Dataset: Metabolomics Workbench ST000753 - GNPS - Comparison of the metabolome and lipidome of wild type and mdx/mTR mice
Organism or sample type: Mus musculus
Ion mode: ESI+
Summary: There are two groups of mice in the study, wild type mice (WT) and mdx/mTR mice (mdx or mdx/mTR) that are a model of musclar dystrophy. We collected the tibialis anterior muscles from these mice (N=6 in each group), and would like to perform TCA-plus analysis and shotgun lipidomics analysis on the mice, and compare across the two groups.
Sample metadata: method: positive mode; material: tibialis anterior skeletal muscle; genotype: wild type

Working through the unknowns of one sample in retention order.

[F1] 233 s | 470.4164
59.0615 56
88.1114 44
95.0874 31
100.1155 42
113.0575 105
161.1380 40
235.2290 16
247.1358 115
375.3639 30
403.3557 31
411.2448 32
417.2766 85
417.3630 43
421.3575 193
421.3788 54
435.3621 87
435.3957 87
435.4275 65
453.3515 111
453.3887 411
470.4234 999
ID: Neutral losses: NH3 to 453.3887. Small ions: 88.1114 C5H14N+. No formula scored well. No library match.

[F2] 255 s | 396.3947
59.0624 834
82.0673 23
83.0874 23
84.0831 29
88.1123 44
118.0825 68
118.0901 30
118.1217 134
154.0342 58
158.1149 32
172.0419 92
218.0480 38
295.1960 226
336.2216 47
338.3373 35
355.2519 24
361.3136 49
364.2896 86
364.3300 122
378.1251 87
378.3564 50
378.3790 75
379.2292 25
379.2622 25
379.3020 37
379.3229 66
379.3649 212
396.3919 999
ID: Small ions: 118.1217 C6H16NO+, 88.1123 C5H14N+. No formula scored well. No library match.

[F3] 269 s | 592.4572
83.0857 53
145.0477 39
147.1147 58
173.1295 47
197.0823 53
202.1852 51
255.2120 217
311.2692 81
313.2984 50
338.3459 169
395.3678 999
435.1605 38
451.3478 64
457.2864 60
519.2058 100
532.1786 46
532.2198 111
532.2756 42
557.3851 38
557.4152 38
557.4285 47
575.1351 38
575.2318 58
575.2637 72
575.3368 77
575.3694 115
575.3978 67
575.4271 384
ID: Ion formula probably C35H62NO6+.
Annotated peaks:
- m/z 83.0857 C6H11+
- m/z 395.3678 C29H47+
- m/z 575.4271 C35H59O6+
Possible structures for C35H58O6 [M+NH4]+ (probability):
- alpha-Spinasterol glucoside, CCC(C=CC(C)C1CCC2C3=CCC4CC(OC5OC(CO)C(O)C(O)C5O)CCC4(C)C3CCC21C)C(C)C (0.15)
- other (0.85)

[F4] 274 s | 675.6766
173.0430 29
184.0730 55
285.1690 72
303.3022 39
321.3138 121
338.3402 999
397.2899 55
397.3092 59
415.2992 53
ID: Probably FA 22:1 amide, C22H43NO, as [2M+H]+. This ion alone may not settle the call.
Annotated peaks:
- m/z 321.3138 C22H41O+
- m/z 338.3402 C22H44NO+

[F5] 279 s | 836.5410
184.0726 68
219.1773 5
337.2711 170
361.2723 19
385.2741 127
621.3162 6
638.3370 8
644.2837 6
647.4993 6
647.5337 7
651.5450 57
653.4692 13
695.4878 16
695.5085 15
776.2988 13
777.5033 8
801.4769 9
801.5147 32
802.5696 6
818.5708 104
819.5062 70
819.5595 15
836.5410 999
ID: Probably PS 40:6, C46H78NO10P, as [M+H]+.
Annotated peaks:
- m/z 184.0726 C5H15NO4P+
- m/z 337.2711 C21H37O3+
- m/z 361.2723 C23H37O3+
- m/z 385.2741 C25H37O3+
- m/z 651.5450 C40H76O4P+
- m/z 653.4692 C41H66O4P+
- m/z 777.5033 C44H74O9P+
- m/z 836.5410 precursor

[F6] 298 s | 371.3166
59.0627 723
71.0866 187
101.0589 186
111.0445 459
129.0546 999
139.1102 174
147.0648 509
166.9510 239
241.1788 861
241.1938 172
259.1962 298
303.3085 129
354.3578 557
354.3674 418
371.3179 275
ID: Likely formula C22H42O4 ([M+H]+, ion C22H43O4+).
Annotated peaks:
- m/z 101.0589 C5H9O2+
- m/z 111.0445 C6H7O2+
- m/z 129.0546 C6H9O3+
- m/z 147.0648 C6H11O4+
- m/z 241.1788 C14H25O3+
- m/z 371.3179 precursor
Possible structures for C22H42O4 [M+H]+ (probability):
- Di(2-ethylhexyl) adipate, CCCCC(CC)COC(=O)CCCCC(=O)OCC(CC)CCCC (0.17)
- Dioctyl adipate, CCCCCCCCOC(=O)CCCCC(=O)OCCCCCCCC (0.14)
- other (0.69)

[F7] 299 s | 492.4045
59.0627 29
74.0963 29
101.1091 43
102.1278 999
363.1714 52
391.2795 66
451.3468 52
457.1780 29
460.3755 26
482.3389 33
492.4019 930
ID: Small ions: 102.1278 C6H16N+. Tentative formulas, best first: C30H54NO4+ (44% of fragment height). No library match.

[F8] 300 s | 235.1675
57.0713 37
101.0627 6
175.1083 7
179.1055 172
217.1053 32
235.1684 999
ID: Neutral losses: C4H8 to 179.1055. Tentative formulas, best first: C15H23O2+ (44% of fragment height). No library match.

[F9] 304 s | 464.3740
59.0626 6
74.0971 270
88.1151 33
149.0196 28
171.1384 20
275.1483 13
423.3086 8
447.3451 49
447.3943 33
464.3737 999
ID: Ion formula probably C28H50NO4+.
Annotated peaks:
- m/z 74.0971 C4H12N+
- m/z 171.1384 C10H19O2+
- m/z 447.3451 C28H47O4+
- m/z 464.3737 precursor

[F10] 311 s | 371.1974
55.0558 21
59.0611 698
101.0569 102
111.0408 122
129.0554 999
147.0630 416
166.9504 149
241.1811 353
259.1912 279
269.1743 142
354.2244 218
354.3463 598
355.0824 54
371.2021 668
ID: Small ions: 129.0554 C6H9O3+, 59.0611 C2H7N2+. No formula scored well. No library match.

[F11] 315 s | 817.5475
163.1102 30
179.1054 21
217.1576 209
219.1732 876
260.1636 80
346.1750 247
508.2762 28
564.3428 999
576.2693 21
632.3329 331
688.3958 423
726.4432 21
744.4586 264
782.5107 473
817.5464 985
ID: Likely formula C48H69N3O7 ([M+NH4]+, ion C48H73N4O7+). Likely class: Benzene and substituted derivatives.
Annotated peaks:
- m/z 217.1576 C15H21O+
- m/z 219.1732 C15H23O+
- m/z 260.1636 C16H22NO2+
- m/z 346.1750 C18H24N3O4+
- m/z 564.3428 C33H46N3O5+
- m/z 632.3329 C36H46N3O7+
- m/z 688.3958 C40H54N3O7+
- m/z 744.4586 C44H62N3O7+
- m/z 782.5107 C48H68N3O6+
- m/z 817.5464 precursor
Possible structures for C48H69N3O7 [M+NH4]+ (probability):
- CC(C)(C)c1cc(Cn2c(=O)n(Cc3cc(C(C)(C)C)c(O)c(C(C)(C)C)c3)c(=O)n(C(O)c3cc(C(C)(C)C)c(O)c(C(C)(C)C)c3)c2=O)cc(C(C)(C)C)c1O (in silico) (0.12)
- CC(C)(C)c1cc(Cn2c(=O)n(Cc3cc(C(C)(C)C)c(O)c(C(C)(C)C)c3)c(=O)n(Cc3cc(C(C)(C)C)c(O)c(C(C)(C)CO)c3)c2=O)cc(C(C)(C)C)c1O (in silico) (0.04)
- other (0.84)

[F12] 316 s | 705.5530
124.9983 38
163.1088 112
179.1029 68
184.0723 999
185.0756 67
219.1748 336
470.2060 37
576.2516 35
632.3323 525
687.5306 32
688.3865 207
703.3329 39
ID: A weak lead: SM 33:1;O3, C38H77N2O7P, [M+H]+.
Annotated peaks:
- m/z 179.1029 C6H15N2O4+
- m/z 184.0723 C5H15NO4P+
- m/z 219.1748 C15H23O+

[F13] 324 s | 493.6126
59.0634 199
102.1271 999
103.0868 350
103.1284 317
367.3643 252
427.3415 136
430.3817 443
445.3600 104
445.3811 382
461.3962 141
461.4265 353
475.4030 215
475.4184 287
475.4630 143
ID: Small ions: 103.0868 C4H11N2O+, 102.1271 C6H16N+. No formula scored well. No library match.

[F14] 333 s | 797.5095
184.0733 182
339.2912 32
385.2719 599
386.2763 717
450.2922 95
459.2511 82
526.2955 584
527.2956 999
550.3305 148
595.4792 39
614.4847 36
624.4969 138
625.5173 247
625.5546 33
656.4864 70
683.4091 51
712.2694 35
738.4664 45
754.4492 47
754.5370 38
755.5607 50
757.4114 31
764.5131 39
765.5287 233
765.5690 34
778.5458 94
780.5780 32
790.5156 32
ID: Ion formula probably C42H74N2O10P+.
Annotated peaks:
- m/z 184.0733 C5H15NO4P+
- m/z 550.3305 C30H49NO6P+
- m/z 656.4864 C40H66NO6+
- m/z 683.4091 C40H60O7P+
- m/z 738.4664 C40H69NO9P+

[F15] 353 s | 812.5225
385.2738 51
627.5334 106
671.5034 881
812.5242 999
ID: Ion formula probably C47H75NO8P+. Likely class: Glycerophospholipids.
Annotated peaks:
- m/z 385.2738 C25H37O3+
- m/z 627.5334 C41H71O4+
- m/z 671.5034 C45H67O4+
- m/z 812.5242 precursor
